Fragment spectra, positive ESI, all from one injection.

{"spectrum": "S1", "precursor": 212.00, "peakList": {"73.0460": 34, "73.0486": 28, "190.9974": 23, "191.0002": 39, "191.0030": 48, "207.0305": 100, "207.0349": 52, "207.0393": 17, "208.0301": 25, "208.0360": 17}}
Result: No confident formula. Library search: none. Retention time: 2.4 min.

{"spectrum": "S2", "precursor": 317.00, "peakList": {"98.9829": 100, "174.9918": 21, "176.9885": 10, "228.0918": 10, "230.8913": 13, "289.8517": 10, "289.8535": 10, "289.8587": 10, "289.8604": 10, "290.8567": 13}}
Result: Reads as inorganic or metal-containing ion. (p = 0.65). Retention time: 24.0 min.

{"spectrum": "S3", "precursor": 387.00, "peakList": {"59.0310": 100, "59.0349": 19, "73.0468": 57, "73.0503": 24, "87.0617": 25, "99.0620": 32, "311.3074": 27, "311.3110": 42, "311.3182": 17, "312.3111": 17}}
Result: No confident formula. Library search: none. Retention time: 19.9 min.

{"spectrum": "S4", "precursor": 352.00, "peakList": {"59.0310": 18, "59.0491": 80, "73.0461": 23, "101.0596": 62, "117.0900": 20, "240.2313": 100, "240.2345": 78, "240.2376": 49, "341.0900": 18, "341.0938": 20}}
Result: Low-mass fragments fit 101.0596 C5H9O2+, 59.0491 C3H7O+. No confident formula. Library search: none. Retention time: 12.0 min.

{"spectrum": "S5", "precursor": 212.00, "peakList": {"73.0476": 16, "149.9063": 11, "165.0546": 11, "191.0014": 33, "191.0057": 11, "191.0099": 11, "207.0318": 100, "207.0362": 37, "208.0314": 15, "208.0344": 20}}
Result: No confident formula. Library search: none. Retention time: 1.0 min.

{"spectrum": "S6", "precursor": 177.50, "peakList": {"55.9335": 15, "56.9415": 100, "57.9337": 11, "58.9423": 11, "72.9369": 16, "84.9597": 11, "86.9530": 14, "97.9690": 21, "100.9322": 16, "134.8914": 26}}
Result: Reads as inorganic or metal-containing ion. (p = 0.80). Retention time: 23.2 min.

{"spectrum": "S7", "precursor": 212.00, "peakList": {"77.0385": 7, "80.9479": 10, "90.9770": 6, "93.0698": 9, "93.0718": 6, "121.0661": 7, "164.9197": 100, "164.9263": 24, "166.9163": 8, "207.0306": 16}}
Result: Low-mass fragments fit 77.0385 C6H5+. No confident formula. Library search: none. Retention time: 0.4 min.

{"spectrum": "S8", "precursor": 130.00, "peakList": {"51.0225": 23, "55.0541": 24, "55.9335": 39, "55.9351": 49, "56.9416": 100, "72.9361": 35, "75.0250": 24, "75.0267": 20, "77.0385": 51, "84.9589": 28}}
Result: No confident formula. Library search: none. Retention time: 8.4 min.

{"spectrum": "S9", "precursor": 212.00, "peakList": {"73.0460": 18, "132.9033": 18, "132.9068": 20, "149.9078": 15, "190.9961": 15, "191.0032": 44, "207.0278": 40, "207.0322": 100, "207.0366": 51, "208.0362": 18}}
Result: No confident formula. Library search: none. Retention time: 24.6 min.

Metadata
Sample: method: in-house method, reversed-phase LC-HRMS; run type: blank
